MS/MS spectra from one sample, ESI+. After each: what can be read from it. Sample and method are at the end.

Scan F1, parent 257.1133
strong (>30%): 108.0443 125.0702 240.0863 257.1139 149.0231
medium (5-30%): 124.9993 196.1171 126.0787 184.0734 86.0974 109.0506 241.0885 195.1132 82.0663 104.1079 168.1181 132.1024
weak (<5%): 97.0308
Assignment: [M+H]+ of C11H16N2O5; best candidate, uncertain: 1-(beta-Ribofuranosyl)-1,4-dihydronicotinamide, NC(=O)C1=CN(C2OC(CO)C(O)C2O)C=CC1. Estimated probability 0.55. Observed at 0.4 min.
Chance of each structure for C11H16N2O5 [M+H]+: 1-(beta-Ribofuranosyl)-1,4-dihydronicotinamide, NC(=O)C1=CN(C2OC(CO)C(O)C2O)C=CC1 55% | NC(=O)C1=CN(C2(O)COC(CO)C2O)C=CC1 3% | something else 42%
Peaks: 86.0974 = C5H12N+ | 104.1079 = C5H14NO+ | 108.0443 = C6H6NO+ | 125.0702 = C6H9N2O+ | 132.1024 = C6H14NO2+ | 149.0231 = C8H5O3+ | 184.0734 = C9H12O4+• | 195.1132 = C10H15N2O2+ | 240.0863 = C11H14NO5+ | 257.1139 = precursor

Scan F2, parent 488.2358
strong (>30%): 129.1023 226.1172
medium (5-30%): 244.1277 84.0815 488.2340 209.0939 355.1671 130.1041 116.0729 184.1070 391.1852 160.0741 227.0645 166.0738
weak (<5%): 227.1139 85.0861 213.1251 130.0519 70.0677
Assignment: Tentatively Ac-SDKP, CC(=O)NC(CO)C(=O)NC(CC(=O)O)C(=O)NC(CCCCN)C(=O)N1CCCC1C(=O)O or a related isomer (C20H33N5O9, [M+H]+). Class: Polypeptides. Estimated probability 0.64. Observed at 0.5 min.
Chance of each structure for C20H33N5O9 [M+H]+: Ac-SDKP, CC(=O)NC(CO)C(=O)NC(CC(=O)O)C(=O)NC(CCCCN)C(=O)N1CCCC1C(=O)O 64% | something else 36%
Peaks: 84.0815 = C5H10N+ | 129.1023 = C6H13N2O+ | 184.1070 = C8H14N3O2+ | 209.0939 = C13H11N3+• | 226.1172 = C10H16N3O3+ | 244.1277 = C10H18N3O4+ | 488.2340 = precursor

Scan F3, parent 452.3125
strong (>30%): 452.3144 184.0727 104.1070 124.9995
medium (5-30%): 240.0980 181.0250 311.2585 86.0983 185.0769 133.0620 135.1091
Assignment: C22H47NO6P+; most likely C22H46NO6P as [M+H]+. No structure assigned. Class: Glycerophospholipids. Estimated probability 0.95. Observed at 6.6 min.
Peaks: 104.1070 = C5H14NO+ | 124.9995 = C2H6O4P+ | 181.0250 = C5H10O5P+ | 184.0727 = C5H15NO4P+ | 240.0980 = C8H19NO5P+ | 311.2585 = C19H35O3+ | 452.3144 = precursor

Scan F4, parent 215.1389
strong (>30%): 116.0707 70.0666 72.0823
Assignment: C10H19N2O3+; most likely C10H18N2O3 as [M+H]+. No structure assigned. This scan alone may not settle the call. Estimated probability 0.93. Observed at 0.5 min.
Peaks: 116.0707 = C5H10NO2+

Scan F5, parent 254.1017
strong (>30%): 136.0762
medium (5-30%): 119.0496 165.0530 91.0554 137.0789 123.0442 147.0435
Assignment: [M+H]+ of C12H15NO5; best candidate, uncertain: N-Lactoyl-tyrosine (N-Lac-Tyr), CC(O)C(=O)NC(Cc1ccc(O)cc1)C(=O)O. Class: Carboxylic acids and derivatives. Estimated probability 0.67. Observed at 1.7 min.
Chance of each structure for C12H15NO5 [M+H]+: N-Lactoyl-tyrosine (N-Lac-Tyr), CC(O)C(=O)NC(Cc1ccc(O)cc1)C(=O)O 67% | something else 33%
Peaks: 119.0496 = C8H7O+ | 123.0442 = C7H7O2+ | 136.0762 = C8H10NO+ | 147.0435 = C9H7O2+

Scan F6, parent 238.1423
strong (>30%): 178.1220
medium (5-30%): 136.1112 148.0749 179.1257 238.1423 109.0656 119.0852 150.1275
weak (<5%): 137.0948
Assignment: C13H20NO3+; most likely C13H19NO3 as [M+H]+. No structure assigned. Estimated probability 0.85. Observed at 5.4 min.
Peaks: 109.0656 = C7H9O+ | 119.0852 = C9H11+ | 136.1112 = C9H14N+ | 148.0749 = C9H10NO+ | 150.1275 = C10H16N+ | 178.1220 = C11H16NO+ | 238.1423 = precursor

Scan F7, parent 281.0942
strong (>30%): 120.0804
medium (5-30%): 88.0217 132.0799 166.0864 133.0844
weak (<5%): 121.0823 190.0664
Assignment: [M+H]+ of C13H16N2O3S; probably 3-phenyl-2-(1,3-thiazolidine-4-carbonylamino)propanoic acid, O=C(O)C(Cc1ccccc1)NC(=O)C1CSCN1 or a near isomer. Class: Carboxylic acids and derivatives. Estimated probability 0.72. Observed at 3.2 min.
Chance of each structure for C13H16N2O3S [M+H]+: 3-phenyl-2-(1,3-thiazolidine-4-carbonylamino)propanoic acid, O=C(O)C(Cc1ccccc1)NC(=O)C1CSCN1 72% | something else 28%
Peaks: 88.0217 = C3H6NS+ | 120.0804 = C8H10N+ | 132.0799 = C9H10N+ | 166.0864 = C9H12NO2+

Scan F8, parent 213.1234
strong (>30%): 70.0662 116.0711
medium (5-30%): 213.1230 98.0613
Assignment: [M+H]+ of C10H16N2O3; probably Pro-Pro, O=C(O)C1CCCN1C(=O)C1CCCN1 or a near isomer. Class: Carboxylic acids and derivatives. Estimated probability 0.74. Observed at 0.4 min.
Chance of each structure for C10H16N2O3 [M+H]+: Pro-Pro, O=C(O)C1CCCN1C(=O)C1CCCN1 74% | something else 26%
Peaks: 70.0662 = C4H8N+ | 116.0711 = C5H10NO2+ | 213.1230 = precursor

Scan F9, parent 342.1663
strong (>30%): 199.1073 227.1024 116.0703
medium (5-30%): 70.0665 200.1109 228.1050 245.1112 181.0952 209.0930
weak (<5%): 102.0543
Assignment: [M+H]+ of C15H23N3O6; probably Pro-Glu-Pro, O=C(O)CCC(NC(=O)C1CCCN1)C(=O)N1CCCC1C(=O)O or a near isomer. Estimated probability 0.71. Observed at 0.4 min.
Chance of each structure for C15H23N3O6 [M+H]+: Pro-Glu-Pro, O=C(O)CCC(NC(=O)C1CCCN1)C(=O)N1CCCC1C(=O)O 71% | something else 29%
Peaks: 102.0543 = C4H8NO2+ | 116.0703 = C5H10NO2+ | 199.1073 = C9H15N2O3+ | 209.0930 = C10H13N2O3+ | 227.1024 = C10H15N2O4+

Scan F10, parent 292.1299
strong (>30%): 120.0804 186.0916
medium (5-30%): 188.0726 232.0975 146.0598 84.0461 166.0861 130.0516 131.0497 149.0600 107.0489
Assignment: The ion is C14H18N3O4+. This scan alone may not settle the call. Estimated probability 0.92. Observed at 1.6 min.
Chance of each structure for C14H17N3O4 [M+H]+: NC(CO)C(=O)NC(Cc1c[nH]c2ccccc12)C(=O)O 30% | Trp-Ser, NC(Cc1c[nH]c2ccccc12)C(=O)NC(CO)C(=O)O 3% | something else 67%
Peaks: 107.0489 = C7H7O+ | 120.0804 = C8H10N+ | 131.0497 = C9H7O+ | 146.0598 = C9H8NO+ | 149.0600 = C9H9O2+ | 166.0861 = C9H12NO2+ | 186.0916 = C12H12NO+ | 232.0975 = C13H14NO3+

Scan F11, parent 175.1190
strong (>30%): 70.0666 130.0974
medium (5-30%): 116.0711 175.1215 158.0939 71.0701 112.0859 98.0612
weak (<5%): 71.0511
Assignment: [M+H]+ of C6H14N4O2, probably Arginine, NC(N)=NCCCC(N)C(=O)O. Observed at 0.3 min.

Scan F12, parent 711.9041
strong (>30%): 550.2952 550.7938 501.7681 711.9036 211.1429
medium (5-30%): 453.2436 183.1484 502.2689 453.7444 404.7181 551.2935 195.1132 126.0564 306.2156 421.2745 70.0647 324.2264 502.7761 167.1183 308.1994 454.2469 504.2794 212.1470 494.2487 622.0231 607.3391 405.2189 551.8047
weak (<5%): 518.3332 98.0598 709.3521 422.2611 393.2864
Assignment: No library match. No formula scored well. Small ions: 167.1183 C9H15N2O+, 70.0647 C4H8N+. Observed at 3.9 min.

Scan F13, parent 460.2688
strong (>30%): 119.0846 135.0806
medium (5-30%): 107.0847 120.0877 215.0679 129.0543 136.0853
weak (<5%): 281.1403
Assignment: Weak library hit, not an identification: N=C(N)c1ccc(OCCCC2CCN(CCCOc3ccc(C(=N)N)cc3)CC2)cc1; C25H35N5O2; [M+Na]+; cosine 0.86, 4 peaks. No formula scored well. Observed at 6.3 min.

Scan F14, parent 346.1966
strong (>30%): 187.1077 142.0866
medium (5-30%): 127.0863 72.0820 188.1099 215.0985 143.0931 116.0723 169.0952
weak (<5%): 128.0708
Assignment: Tentatively Asp-Val-Leu, CC(C)CC(NC(=O)C(NC(=O)C(N)CC(=O)O)C(C)C)C(=O)O or a related isomer (C15H27N3O6, [M+H]+). Class: Polypeptides. Estimated probability 0.51. Observed at 2.9 min.
Chance of each structure for C15H27N3O6 [M+H]+: Asp-Val-Leu, CC(C)CC(NC(=O)C(NC(=O)C(N)CC(=O)O)C(C)C)C(=O)O 18% | Asp-Val-Ile, CCC(C)C(NC(=O)C(NC(=O)C(N)CC(=O)O)C(C)C)C(=O)O 8% | something else 74%
Peaks: 127.0863 = C6H11N2O+ | 128.0708 = C6H10NO2+ | 142.0866 = C7H12NO2+ | 187.1077 = C8H15N2O3+

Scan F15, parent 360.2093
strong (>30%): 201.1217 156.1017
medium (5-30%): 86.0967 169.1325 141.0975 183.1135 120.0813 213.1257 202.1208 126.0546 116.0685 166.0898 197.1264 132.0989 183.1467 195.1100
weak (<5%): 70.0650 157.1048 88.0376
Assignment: The ion is C16H30N3O6+. Observed at 3.5 min.

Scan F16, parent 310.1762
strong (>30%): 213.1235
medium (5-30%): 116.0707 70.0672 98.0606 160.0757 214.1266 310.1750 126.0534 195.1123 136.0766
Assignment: [M+H]+ of C15H23N3O4; probably Pro-Pro-Pro, O=C(O)C1CCCN1C(=O)C1CCCN1C(=O)C1CCCN1 or a near isomer. Estimated probability 0.76. Observed at 0.4 min.
Chance of each structure for C15H23N3O4 [M+H]+: Pro-Pro-Pro, O=C(O)C1CCCN1C(=O)C1CCCN1C(=O)C1CCCN1 76% | something else 24%
Peaks: 98.0606 = C5H8NO+ | 116.0707 = C5H10NO2+ | 136.0766 = C8H10NO+ | 160.0757 = C10H10NO+ | 195.1123 = C10H15N2O2+ | 213.1235 = C10H17N2O3+ | 310.1750 = precursor

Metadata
Source given for the study: food metagenome
MS platform: maXis
Method: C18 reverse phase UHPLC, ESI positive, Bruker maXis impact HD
Extract: ethanol-water (19:1)
Material: Spleen_beef
Setting: solid material, frozen
Data set: GFOP - Food - Beverage - Data set 1
MassIVE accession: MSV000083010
